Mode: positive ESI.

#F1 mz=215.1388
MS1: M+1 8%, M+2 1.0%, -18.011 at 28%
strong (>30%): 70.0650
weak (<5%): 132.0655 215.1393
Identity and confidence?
[M+H]+ of C10H18N2O3; probably H-Pro-Val-OH, CC(C)C(NC(=O)C1CCCN1)C(=O)O or a near isomer. Likely class: Carboxylic acids and derivatives. Confidence 0.77. Observed at 0.4 min. Energy setting: 50.
Fragment ions: m/z 70.0650 C4H8N+ | m/z 215.1393 C10H19N2O3+ precursor
Structure candidates for C10H18N2O3 [M+H]+, most likely first: H-Pro-Val-OH, CC(C)C(NC(=O)C1CCCN1)C(=O)O: 0.77 | something else: 0.23

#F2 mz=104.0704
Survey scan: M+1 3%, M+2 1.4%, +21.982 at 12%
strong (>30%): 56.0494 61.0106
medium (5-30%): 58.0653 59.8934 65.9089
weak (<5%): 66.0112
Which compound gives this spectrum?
Likely formula C4H9NO2 ([M+H]+, ion C4H10NO2+). This scan alone may not settle the call. Confidence 0.93. Observed at 0.4 min. Energy setting: 50.
Fragment ions: m/z 56.0494 C3H6N+ | m/z 58.0653 C3H8N+

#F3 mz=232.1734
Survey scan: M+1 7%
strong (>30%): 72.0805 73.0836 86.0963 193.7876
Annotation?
Likely formula C11H22N2O3 ([M+H]+, ion C11H23N2O3+). Likely class: Carboxylic acids and derivatives. The selected precursor is its M+1 isotope peak. Confidence 0.82. Observed at 0.4 min. Energy setting: 50.

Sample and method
Species: Escherichia coli
MS platform: Thermo Orbitrap Exploris 240
Treatment: untreated growth control
Time: 2 h
Strain: clinical isolate
Material: culture supernatant
This injection: sample source: E coli bacteria medium supernatant; timepoint: 2h
Study: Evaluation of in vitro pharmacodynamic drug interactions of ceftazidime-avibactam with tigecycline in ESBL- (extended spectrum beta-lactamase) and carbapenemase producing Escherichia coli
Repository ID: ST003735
